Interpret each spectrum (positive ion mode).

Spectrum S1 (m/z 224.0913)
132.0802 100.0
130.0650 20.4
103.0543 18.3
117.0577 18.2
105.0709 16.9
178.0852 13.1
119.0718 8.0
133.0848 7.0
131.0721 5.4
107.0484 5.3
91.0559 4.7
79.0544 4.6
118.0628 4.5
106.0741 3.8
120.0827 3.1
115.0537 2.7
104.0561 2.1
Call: [M+H]+ of C11H13NO4; best candidate, uncertain: 2-(carboxymethylamino)-3-phenylpropanoic acid, O=C(O)CNC(Cc1ccccc1)C(=O)O. Likely class: Carboxylic acids and derivatives. tR 0.5 min.
Chance of each structure for C11H13NO4 [M+H]+: 2-(carboxymethylamino)-3-phenylpropanoic acid, O=C(O)CNC(Cc1ccccc1)C(=O)O 61%; none of these 39%
Fragment ions: m/z 79.0544 C6H7+; m/z 103.0543 C8H7+; m/z 107.0484 C7H7O+; m/z 117.0577 C8H7N+•; m/z 130.0650 C9H8N+ loss of C2H6O4; m/z 132.0802 C9H10N+ loss of C2H4O4; m/z 178.0852 C10H12NO2+ loss of CH2O2

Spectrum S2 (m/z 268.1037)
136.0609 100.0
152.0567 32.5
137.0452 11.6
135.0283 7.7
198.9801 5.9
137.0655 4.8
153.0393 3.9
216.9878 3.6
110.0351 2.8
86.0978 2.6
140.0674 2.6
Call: [M+H]+ of C10H13N5O4; best candidate, uncertain: Adenosine, Nc1ncnc2c1ncn2C1OC(CO)C(O)C1O. tR 0.4 min.
Chance of each structure for C10H13N5O4 [M+H]+: Adenosine, Nc1ncnc2c1ncn2C1OC(CO)C(O)C1O 63%; none of these 37%
Fragment ions: m/z 136.0609 C5H6N5+; m/z 137.0452 C5H5N4O+; m/z 152.0567 C5H6N5O+

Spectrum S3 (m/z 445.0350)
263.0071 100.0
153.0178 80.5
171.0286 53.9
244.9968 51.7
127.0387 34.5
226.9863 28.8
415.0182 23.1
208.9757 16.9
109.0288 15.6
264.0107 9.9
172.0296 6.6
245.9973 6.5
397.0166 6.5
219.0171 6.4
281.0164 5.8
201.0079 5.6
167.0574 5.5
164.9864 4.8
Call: Fragments with one fitting formula: 109.0288 C6H5O2+. Formula candidates: C16H17N2O9S2+, score 0.22. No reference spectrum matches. tR 0.4 min.

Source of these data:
Source: Camellia sinensis
Mass spectrometer: maXis
Method: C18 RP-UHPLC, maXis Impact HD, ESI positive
Treatment: no brewing (dry leaves)
Strain: Pu'er tea
Extract: ethanol-water (19:1)
Material: dry tea leaves
Brand: Numi
Title: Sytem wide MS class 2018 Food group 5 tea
